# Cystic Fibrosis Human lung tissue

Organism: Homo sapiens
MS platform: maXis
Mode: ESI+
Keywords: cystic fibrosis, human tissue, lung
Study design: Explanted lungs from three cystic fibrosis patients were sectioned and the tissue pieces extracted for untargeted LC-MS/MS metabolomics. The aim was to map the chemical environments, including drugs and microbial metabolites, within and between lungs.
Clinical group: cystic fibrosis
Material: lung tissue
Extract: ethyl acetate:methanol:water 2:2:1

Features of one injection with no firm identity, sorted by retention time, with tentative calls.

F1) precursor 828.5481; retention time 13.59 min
strong (>30%): 184.073 828.549 [C46H80NNaO8P+ precursor]
medium (5-30%): 125.000 146.982 623.500 645.485 646.482 769.473 [C43H71NaO8P+ loss of C3H9N]
weak (<5%): 119.088 159.115 161.128 185.074 239.240 337.265 513.239 550.312 624.499 625.519 647.490 770.484 804.540 805.575 806.540 825.551 826.683
-> Tentative composition C46H80NNaO8P+. Class: Glycerophospholipids.

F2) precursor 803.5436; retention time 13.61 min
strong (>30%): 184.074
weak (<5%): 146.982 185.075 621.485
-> Likely the lipid PC 38:8 (C46H76NO8P, [M+H]+). The selected precursor is its M+1 isotope peak.

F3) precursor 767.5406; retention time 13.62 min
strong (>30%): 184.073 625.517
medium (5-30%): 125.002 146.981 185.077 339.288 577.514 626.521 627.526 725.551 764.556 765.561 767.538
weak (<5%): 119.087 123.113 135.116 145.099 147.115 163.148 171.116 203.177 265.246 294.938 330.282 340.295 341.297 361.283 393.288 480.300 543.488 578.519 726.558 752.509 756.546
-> Tentative composition C43H77NO8P+. The selected precursor is its M+1 isotope peak.

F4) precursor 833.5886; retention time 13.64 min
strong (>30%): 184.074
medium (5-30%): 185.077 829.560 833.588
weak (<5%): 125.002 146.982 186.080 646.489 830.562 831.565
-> Likely the lipid PC 40:7 (C48H82NO8P, [M+H]+). The selected precursor is its M+1 isotope peak.

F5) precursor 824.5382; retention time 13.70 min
strong (>30%): 146.980 184.074 645.479
medium (5-30%): 185.075 463.213 [C21H36O9P+] 466.242 513.233 570.444 595.476 623.499 646.477 752.512 769.480 778.555 808.581 821.519 821.617 822.521 822.610 824.544 [C43H80NNaO10P+ precursor]
-> Tentative composition C43H80NNaO10P+. Another ion of the same compound would help confirm this.

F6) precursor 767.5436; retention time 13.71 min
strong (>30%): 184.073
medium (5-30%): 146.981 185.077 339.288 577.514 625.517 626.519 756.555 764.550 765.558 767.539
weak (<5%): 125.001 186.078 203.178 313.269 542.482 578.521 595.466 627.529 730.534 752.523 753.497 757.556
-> Tentative composition C43H77NO8P+. Class: Glycerophospholipids. The selected precursor is its M+1 isotope peak.

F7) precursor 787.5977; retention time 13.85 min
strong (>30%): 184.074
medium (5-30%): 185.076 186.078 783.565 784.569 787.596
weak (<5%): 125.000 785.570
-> Tentative composition C44H85NO8P+. The selected precursor is its M+1 isotope peak.

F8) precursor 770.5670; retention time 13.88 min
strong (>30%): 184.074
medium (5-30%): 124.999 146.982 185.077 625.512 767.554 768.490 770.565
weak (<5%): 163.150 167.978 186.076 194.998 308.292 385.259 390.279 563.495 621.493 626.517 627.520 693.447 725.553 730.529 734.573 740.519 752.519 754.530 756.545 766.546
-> Likely formula C43H80NO8P ([M+H]+, ion C43H81NO8P+).

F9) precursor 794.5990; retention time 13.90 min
strong (>30%): 184.074
medium (5-30%): 146.982 185.076 621.486 [C34H70O7P+] 782.568 783.571 792.586 794.599 [C46H85NO7P+ precursor]
weak (<5%): 125.001 339.288 542.488 622.492 725.553 745.474 746.482 784.576 786.595 790.571 791.584
-> Tentatively the lipid PC O-38:5 (C46H84NO7P, [M+H]+). A better scan would help confirm this.

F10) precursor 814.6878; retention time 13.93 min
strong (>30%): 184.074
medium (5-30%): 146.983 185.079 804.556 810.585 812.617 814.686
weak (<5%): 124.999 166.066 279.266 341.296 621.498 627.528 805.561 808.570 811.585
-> Tentatively the lipid SM 42:2;O2 (C47H93N2O6P, [M+H]+). The selected precursor is its M+1 isotope peak.

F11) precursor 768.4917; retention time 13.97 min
strong (>30%): 184.073 768.492 [C40H76KNO8P+ precursor]
medium (5-30%): 124.998 146.980 167.980 339.287 [C21H39O3+] 542.486 625.516 626.521 725.552 726.559 764.519 765.519 766.554
weak (<5%): 109.103 121.097 164.008 185.076 185.988 186.080 265.251 313.272 341.308 543.468 561.476 575.493 577.515 627.509 666.485 725.438 735.565 745.456
-> Likely formula C40H76NO8P ([M+K]+, ion C40H76KNO8P+). Class: Glycerophospholipids. Another ion of the same compound would help confirm this.

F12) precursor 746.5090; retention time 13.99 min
strong (>30%): 184.073 744.552 746.510 [C43H73NO7P+ precursor]
medium (5-30%): 120.965 164.008 185.077 279.269 [C19H35O+] 463.220 601.518 [C39H69O4+] 602.520 603.526 742.535 743.538
weak (<5%): 95.088 119.086 146.983 149.134 263.235 265.254 280.269 385.271 387.289 399.223 417.236 583.516 604.524 605.490 609.520 703.465 718.533
-> Tentative composition C43H73NO7P+. A better scan would help confirm this.

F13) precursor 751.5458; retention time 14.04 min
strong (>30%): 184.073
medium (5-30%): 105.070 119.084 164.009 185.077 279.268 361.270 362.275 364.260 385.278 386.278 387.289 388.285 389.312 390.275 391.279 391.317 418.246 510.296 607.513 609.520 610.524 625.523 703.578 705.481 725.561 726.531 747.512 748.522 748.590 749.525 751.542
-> Tentative composition C43H77NO7P+. The selected precursor is its M+1 isotope peak.

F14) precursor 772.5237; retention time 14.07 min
strong (>30%): 184.072 769.486
medium (5-30%): 124.939 125.000 146.979 167.978 185.076 185.992 463.218 626.521 730.556 740.495 [C44H71NO6P+ loss of CH4O] 768.486 770.499 770.562 772.519 [C45H75NO7P+ precursor]
weak (<5%): 120.963 186.077 279.269 [C19H35O+] 746.513 [C43H73NO7P+ loss of C2H2] 757.554 766.532
-> Tentative composition C45H75NO7P+. A better scan would help confirm this.

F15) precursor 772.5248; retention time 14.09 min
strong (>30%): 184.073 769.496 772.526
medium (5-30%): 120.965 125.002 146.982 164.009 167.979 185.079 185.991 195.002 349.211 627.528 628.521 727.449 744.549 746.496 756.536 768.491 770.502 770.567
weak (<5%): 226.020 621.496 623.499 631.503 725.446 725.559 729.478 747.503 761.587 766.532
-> Tentative composition C45H75NO7P+. A better scan would help confirm this.

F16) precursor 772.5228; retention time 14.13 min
strong (>30%): 184.072 769.488 772.522 [C45H75NO7P+ precursor]
medium (5-30%): 120.964 125.000 146.983 164.010 [C4H7NO4P+] 167.978 185.079 186.078 631.502 726.453 729.483 [C43H70O7P+ loss of C2H5N] 768.490 770.493 770.567
weak (<5%): 176.996 [C5H6O5P+] 195.004 [C5H8O6P+] 464.220 [C24H35NO6P+] 580.532 621.483 734.554 746.501 766.524 768.581
-> Tentative composition C45H75NO7P+. A better scan would help confirm this.
